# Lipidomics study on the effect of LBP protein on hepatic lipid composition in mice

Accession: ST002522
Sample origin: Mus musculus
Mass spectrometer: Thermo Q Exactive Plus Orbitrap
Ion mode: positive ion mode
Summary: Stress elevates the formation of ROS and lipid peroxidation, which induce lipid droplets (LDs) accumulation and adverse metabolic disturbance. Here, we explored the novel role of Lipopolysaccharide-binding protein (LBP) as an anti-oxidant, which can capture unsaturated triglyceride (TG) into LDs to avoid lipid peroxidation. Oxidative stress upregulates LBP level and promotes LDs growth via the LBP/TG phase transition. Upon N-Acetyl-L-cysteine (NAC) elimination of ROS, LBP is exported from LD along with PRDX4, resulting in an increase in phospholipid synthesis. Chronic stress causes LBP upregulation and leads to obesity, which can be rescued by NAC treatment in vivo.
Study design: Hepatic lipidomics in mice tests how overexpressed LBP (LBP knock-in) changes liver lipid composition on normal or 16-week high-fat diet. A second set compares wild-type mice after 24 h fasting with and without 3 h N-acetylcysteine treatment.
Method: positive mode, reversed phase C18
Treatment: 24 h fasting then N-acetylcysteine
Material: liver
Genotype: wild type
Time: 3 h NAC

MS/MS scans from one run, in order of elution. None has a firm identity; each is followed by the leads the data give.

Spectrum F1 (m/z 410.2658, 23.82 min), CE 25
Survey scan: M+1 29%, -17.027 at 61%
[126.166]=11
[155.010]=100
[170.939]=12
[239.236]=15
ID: [M+NH4]+ of C19H37O6P; probably CPA(16:0/0:0), CCCCCCCCCCCCCCCC(=O)OCC1COP(=O)(O)O1 or a near isomer.
Peak assignments: 155.010 C3H8O5P+
Possible structures for C19H37O6P [M+NH4]+ (probability): CPA(16:0/0:0), CCCCCCCCCCCCCCCC(=O)OCC1COP(=O)(O)O1, p=76% | other, p=24%

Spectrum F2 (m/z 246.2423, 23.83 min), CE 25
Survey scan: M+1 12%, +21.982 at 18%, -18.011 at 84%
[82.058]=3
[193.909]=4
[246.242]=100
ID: Ion formula C14H32NO2+; adduct and structure open. This scan alone may not settle the call.

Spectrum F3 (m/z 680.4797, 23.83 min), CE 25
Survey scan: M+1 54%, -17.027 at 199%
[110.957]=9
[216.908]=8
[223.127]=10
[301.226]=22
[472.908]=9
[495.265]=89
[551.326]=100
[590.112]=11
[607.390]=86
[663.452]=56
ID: Ion formula C42H67NO4P+; adduct and structure open. Another ion of the same compound would help confirm this.

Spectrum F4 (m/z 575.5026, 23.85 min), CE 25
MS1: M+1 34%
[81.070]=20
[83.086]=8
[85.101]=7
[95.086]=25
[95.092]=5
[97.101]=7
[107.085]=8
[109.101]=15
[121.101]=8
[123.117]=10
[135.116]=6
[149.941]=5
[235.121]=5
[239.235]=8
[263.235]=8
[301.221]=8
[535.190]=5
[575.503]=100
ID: Best ion formula, uncertain: C37H67O4+. The call may need more than this one scan.
Peak assignments: 81.070 C6H9+ | 83.086 C6H11+ | 85.101 C6H13+ | 95.086 C7H11+ | 97.101 C7H13+ | 107.085 C8H11+ | 109.101 C8H13+ | 121.101 C9H13+ | 123.117 C9H15+ | 135.116 C10H15+ | 575.503 precursor

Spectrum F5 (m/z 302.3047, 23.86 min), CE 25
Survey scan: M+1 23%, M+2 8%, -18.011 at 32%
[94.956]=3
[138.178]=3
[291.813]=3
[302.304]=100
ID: Best ion formula, uncertain: C18H40NO2+.

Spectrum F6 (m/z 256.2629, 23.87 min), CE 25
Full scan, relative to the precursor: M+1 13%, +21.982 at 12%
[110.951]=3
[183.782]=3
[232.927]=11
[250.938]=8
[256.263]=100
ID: Best ion formula, uncertain: C16H34NO+.

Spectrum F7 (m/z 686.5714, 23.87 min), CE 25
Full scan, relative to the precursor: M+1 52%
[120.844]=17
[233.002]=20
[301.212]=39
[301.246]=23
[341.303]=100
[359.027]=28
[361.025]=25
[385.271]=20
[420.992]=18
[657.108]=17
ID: Ion formula C43H76NO5+; adduct and structure open. This scan alone may not settle the call.

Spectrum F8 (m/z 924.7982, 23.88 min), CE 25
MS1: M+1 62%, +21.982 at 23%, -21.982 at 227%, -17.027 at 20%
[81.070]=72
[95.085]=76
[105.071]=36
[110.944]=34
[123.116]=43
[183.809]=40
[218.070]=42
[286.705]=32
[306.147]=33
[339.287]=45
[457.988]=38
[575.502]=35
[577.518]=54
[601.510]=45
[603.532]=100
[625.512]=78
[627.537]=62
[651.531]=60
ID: Ion formula C59H106NO6+; adduct and structure open.
Peak assignments: 81.070 C6H9+ | 95.085 C7H11+ | 105.071 C8H9+ | 123.116 C9H15+ | 306.147 C17H22O5+• | 575.502 C37H67O4+ | 577.518 C37H69O4+ | 601.510 C38H67NO4+• | 627.537 C41H71O4+

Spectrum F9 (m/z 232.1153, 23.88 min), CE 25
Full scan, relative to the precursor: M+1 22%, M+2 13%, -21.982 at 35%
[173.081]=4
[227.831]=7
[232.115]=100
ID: Best ion formula, uncertain: C8H19NNaO5+. Another ion of the same compound would help confirm this.

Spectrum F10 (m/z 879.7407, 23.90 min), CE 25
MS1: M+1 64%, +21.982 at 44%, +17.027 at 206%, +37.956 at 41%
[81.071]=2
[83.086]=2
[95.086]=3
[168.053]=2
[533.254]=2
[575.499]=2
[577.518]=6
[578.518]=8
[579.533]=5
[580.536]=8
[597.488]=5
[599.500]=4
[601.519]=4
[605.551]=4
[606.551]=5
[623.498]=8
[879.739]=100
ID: Ion formula C55H100NaO6+; adduct and structure open. This scan alone may not settle the call.
Peak assignments: 81.071 C6H9+ | 83.086 C6H11+ | 95.086 C7H11+ | 579.533 C35H72NaO4+ | 599.500 C37H68NaO4+ | 879.739 precursor

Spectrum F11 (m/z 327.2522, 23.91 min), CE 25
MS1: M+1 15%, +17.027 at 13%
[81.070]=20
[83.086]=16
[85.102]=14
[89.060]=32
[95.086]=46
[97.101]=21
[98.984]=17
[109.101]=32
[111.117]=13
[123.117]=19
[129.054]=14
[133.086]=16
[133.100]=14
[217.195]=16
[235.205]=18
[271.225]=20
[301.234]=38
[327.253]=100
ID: Best ion formula, uncertain: C19H35O4+.
Peak assignments: 81.070 C6H9+ | 83.086 C6H11+ | 85.102 C6H13+ | 95.086 C7H11+ | 97.101 C7H13+ | 109.101 C8H13+ | 111.117 C8H15+ | 123.117 C9H15+ | 129.054 C6H9O3+ (loss of C13H26O) | 217.195 C16H25+ (loss of C3H10O4) | 327.253 precursor

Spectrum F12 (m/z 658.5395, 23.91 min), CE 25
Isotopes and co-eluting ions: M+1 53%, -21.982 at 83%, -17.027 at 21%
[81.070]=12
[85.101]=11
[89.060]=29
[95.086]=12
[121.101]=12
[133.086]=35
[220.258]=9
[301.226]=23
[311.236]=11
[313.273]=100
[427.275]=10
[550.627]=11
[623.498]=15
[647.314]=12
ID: Ion formula C41H72NO5+; adduct and structure open. This scan alone may not settle the call.

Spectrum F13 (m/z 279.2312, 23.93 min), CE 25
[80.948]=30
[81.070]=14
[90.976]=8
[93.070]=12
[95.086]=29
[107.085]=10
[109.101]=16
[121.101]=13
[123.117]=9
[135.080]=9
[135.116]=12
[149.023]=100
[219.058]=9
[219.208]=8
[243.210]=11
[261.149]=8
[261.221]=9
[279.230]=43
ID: Ion formula C18H31O2+; adduct and structure open. The spectrum may be mixed.

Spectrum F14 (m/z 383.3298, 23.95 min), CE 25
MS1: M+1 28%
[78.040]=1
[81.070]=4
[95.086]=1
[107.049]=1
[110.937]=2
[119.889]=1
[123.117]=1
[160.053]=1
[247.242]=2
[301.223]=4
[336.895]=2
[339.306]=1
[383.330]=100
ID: Best ion formula, uncertain: C27H43O+.
Peak assignments: 81.070 C6H9+ | 95.086 C7H11+ | 107.049 C7H7O+ | 123.117 C9H15+ | 247.242 C18H31+ (loss of C9H12O) | 339.306 C25H39+ (loss of C2H4O) | 383.330 precursor
Possible structures for C27H42O [M+H]+ (probability): 3,5-cholestadien-7-one, CC(C)CCCC(C)C1CCC2C3C(=O)C=C4C=CCCC4(C)C3CCC12C, p=29% | CC(C)CCCC(C)C1CCC2C3C(C=O)=C4C=CCCC4(C)C3CCC12C, p=7% | CC(C)CCCC(C)C1CCC2C3CC=C4C(=O)C=CCC4(C)C3CCC12C, p=3% | other, p=61%

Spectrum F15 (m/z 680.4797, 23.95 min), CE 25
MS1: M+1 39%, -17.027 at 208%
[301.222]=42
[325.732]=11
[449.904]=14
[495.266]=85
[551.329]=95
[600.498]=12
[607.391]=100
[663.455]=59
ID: [M+NH4]+ of C42H63O4P; probably Tris(2,4-di-tert-butylphenyl)phosphate, CC(C)(C)c1ccc(OP(=O)(Oc2ccc(C(C)(C)C)cc2C(C)(C)C)Oc2ccc(C(C)(C)C)cc2C(C)(C)C)c(C(C)(C)C)c1 or a near isomer. Likely class: Organic phosphoric acids and derivatives.
Peak assignments: 495.266 C30H40O4P+ (loss of C12H27N) | 551.329 C34H48O4P+ (loss of C8H19N) | 607.391 C38H56O4P+ (loss of C4H11N) | 663.455 C42H64O4P+ (loss of NH3)
Possible structures for C42H63O4P [M+NH4]+ (probability): Tris(2,4-di-tert-butylphenyl)phosphate, CC(C)(C)c1ccc(OP(=O)(Oc2ccc(C(C)(C)C)cc2C(C)(C)C)Oc2ccc(C(C)(C)C)cc2C(C)(C)C)c(C(C)(C)C)c1, p=36% | tris(3,5-ditert-butylphenyl) phosphate, CC(C)(C)c1cc(OP(=O)(Oc2cc(C(C)(C)C)cc(C(C)(C)C)c2)Oc2cc(C(C)(C)C)cc(C(C)(C)C)c2)cc(C(C)(C)C)c1, p=4% | other, p=60%

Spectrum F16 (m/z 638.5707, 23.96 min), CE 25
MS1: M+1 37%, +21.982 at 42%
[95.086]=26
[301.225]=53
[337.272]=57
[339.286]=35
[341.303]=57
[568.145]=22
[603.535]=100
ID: Ion formula C39H76NO5+; adduct and structure open. Likely class: Glycerolipids. This scan alone may not settle the call.
Peak assignments: 95.086 C7H11+ | 603.535 C39H71O4+ (loss of H2O + NH3)

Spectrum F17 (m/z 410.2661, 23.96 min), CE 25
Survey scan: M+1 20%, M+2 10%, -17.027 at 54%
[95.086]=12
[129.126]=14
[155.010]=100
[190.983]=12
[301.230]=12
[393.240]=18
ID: [M+NH4]+ of C19H37O6P; probably CPA(16:0/0:0), CCCCCCCCCCCCCCCC(=O)OCC1COP(=O)(O)O1 or a near isomer. This scan alone may not settle the call.
Peak assignments: 95.086 C7H11+ | 155.010 C3H8O5P+ | 393.240 C19H38O6P+ (loss of NH3)
Possible structures for C19H37O6P [M+NH4]+ (probability): CPA(16:0/0:0), CCCCCCCCCCCCCCCC(=O)OCC1COP(=O)(O)O1, p=71% | other, p=29%

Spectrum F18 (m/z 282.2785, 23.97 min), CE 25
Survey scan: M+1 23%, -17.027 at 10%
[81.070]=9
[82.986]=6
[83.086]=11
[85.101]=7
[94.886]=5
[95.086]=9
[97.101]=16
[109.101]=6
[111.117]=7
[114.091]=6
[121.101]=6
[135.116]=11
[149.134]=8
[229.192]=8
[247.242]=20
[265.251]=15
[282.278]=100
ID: A weak lead: FA 18:1 amide, C18H35NO, [M+H]+.
Peak assignments: 81.070 C6H9+ | 83.086 C6H11+ (loss of C12H25NO) | 85.101 C6H13+ (loss of C12H23NO) | 95.086 C7H11+ (loss of C11H25NO) | 97.101 C7H13+ (loss of C11H23NO) | 109.101 C8H13+ (loss of C10H23NO) | 111.117 C8H15+ (loss of C10H21NO) | 114.091 C6H12NO+ (loss of C12H24) | 121.101 C9H13+ (loss of C9H23NO) | 135.116 C10H15+ (loss of C8H21NO) | 149.134 C11H17+ (loss of C7H19NO) | 247.242 C18H31+ (loss of H2O + NH3) | 282.278 precursor

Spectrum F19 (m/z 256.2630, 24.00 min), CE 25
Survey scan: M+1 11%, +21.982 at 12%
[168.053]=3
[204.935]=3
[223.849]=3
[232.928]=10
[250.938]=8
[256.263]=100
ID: Best ion formula, uncertain: C16H34NO+.
